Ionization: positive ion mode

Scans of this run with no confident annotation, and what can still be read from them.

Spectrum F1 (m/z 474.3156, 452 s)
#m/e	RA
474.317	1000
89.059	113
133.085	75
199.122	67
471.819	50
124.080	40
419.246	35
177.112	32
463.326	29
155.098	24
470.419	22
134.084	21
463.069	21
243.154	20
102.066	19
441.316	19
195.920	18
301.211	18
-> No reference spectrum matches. Formula: undetermined. Low-mass fragments fit 102.066 C3H8N3O+, 89.059 C4H9O2+.

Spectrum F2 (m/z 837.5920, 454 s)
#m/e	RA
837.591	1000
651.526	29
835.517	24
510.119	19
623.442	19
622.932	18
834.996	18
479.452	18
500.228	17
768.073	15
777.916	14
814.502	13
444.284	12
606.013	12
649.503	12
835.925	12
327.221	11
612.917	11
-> Ion formula probably C42H86NaO14+. This ion alone may not settle the call.

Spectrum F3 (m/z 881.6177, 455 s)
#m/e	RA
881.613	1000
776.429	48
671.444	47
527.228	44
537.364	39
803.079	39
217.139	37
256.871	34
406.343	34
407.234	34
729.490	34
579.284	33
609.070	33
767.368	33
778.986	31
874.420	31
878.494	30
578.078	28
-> Ion formula probably C44H90NaO15+. This ion alone may not settle the call.

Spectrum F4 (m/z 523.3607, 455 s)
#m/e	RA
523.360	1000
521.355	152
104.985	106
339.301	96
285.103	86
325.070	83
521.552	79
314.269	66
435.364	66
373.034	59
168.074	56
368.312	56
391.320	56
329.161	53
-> Ion formula probably C28H52NaO7+. This scan alone may not settle the call.

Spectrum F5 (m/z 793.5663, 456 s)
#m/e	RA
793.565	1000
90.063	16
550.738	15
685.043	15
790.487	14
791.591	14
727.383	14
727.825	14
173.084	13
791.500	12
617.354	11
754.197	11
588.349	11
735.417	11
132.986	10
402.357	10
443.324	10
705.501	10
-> Ion formula probably C40H82NaO13+. This ion alone may not settle the call.

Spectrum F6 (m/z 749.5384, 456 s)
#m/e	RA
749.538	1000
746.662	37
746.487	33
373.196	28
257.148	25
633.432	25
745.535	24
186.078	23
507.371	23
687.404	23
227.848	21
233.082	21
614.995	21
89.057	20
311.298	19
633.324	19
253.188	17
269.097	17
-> Ion formula probably C38H78NaO12+. This ion alone may not settle the call.

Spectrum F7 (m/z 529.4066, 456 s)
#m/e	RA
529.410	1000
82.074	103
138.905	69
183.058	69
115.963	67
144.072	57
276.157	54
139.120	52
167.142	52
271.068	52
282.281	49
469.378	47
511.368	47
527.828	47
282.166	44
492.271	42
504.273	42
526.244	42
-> Ion formula probably C28H58NaO7+. This ion alone may not settle the call.

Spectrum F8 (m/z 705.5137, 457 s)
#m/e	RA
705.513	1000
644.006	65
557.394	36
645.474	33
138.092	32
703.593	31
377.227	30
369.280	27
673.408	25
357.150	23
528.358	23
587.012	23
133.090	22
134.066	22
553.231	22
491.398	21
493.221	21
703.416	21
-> Ion formula probably C37H74N2O8P+. This scan alone may not settle the call.

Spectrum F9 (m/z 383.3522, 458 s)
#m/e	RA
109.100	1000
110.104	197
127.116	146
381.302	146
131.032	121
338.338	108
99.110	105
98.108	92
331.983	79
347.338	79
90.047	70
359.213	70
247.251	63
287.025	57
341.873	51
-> Likely formula C24H46O3 ([M+H]+, ion C24H47O3+). This scan alone may not settle the call.
Peak assignments: 109.100 C8H13+

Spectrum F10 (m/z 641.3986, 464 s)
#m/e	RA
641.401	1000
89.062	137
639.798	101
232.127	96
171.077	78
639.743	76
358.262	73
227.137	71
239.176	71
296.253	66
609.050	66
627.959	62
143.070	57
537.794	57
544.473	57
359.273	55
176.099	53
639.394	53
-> Ion formula probably C36H58NaO8+. This scan alone may not settle the call.

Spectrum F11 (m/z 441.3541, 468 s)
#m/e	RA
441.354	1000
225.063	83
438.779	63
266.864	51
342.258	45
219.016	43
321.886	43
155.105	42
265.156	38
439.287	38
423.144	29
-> Ion formula probably C24H50NaO5+. This ion alone may not settle the call.

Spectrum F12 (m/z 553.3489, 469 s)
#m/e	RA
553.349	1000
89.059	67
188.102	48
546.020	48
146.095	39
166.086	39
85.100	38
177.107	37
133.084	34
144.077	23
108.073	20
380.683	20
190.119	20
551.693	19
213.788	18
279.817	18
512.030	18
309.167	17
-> Ion formula probably C32H50NaO6+. This scan alone may not settle the call.

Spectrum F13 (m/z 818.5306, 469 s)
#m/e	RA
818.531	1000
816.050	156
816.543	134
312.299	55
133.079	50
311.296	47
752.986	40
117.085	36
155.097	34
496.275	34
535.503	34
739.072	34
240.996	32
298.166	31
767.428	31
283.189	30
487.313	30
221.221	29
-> Ion formula probably C46H77NO9P+. This scan alone may not settle the call.

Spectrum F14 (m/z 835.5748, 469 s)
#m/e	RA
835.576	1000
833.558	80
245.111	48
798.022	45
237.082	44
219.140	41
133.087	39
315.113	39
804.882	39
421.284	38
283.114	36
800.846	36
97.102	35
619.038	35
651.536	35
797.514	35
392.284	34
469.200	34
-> Ion formula probably C42H84NaO14+. This ion alone may not settle the call.

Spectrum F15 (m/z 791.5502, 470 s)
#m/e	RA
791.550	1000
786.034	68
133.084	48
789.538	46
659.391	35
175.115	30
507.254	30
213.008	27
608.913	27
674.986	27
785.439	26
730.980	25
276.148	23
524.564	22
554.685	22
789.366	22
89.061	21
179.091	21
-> Ion formula probably C41H80N2O10P+. This scan alone may not settle the call.

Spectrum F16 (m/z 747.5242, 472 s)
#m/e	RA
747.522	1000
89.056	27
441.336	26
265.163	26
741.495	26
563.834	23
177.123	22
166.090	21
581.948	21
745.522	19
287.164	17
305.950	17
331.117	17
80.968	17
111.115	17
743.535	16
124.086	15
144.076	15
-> Ion formula probably C38H76NaO12+. This scan alone may not settle the call.

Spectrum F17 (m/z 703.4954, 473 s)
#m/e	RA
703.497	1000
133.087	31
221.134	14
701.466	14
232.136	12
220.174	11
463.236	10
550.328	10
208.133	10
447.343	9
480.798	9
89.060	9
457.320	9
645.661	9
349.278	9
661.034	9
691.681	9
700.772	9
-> Ion formula probably C36H72NaO11+. This scan alone may not settle the call.

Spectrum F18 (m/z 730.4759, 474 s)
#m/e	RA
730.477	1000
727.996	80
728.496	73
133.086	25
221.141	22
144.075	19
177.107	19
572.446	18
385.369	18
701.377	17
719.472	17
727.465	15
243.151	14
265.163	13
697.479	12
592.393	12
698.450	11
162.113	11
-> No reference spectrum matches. Formula: undetermined. Precursor loses CH4O to 698.450. Low-mass fragments fit 133.086 C6H13O3+.

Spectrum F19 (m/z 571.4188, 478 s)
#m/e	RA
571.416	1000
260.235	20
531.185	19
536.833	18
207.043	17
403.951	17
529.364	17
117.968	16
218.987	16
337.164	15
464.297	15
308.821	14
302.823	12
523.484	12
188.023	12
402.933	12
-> Ion formula probably C30H60NaO8+. This ion alone may not settle the call.

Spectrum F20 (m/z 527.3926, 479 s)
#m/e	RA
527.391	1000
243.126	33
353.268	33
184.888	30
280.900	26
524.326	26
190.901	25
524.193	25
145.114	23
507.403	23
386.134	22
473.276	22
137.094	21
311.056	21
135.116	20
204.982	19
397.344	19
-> Ion formula probably C28H56NaO7+. This ion alone may not settle the call.

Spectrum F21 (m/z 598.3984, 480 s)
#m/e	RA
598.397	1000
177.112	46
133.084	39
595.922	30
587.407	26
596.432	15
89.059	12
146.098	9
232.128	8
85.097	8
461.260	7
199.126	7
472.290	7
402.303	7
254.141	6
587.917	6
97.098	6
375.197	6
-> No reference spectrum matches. Formula: undetermined. Low-mass fragments fit 89.059 C4H9O2+.

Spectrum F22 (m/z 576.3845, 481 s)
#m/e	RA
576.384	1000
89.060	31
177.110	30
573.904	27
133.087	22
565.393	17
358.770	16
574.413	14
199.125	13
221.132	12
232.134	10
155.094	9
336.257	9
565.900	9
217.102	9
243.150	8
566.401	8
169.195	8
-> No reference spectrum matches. Formula: undetermined. Low-mass fragments fit 169.195 C12H25+, 89.060 C4H9O2+.

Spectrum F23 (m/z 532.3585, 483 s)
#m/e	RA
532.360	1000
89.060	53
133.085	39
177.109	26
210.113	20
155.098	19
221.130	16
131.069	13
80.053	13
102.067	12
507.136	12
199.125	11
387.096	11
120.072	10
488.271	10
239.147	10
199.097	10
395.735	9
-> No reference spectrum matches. Formula: undetermined. Low-mass fragments fit 89.060 C4H9O2+.

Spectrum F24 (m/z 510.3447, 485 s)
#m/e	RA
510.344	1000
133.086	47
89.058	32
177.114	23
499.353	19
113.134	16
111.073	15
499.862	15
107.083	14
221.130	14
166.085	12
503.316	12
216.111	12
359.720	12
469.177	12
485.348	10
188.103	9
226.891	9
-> Ion formula probably C28H48NO7+. This scan alone may not settle the call.

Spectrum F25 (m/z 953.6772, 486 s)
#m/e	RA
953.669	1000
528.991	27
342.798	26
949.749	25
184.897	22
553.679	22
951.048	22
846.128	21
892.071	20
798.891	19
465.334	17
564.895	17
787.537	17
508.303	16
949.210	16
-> Ion formula probably C48H98NaO16+. This ion alone may not settle the call.
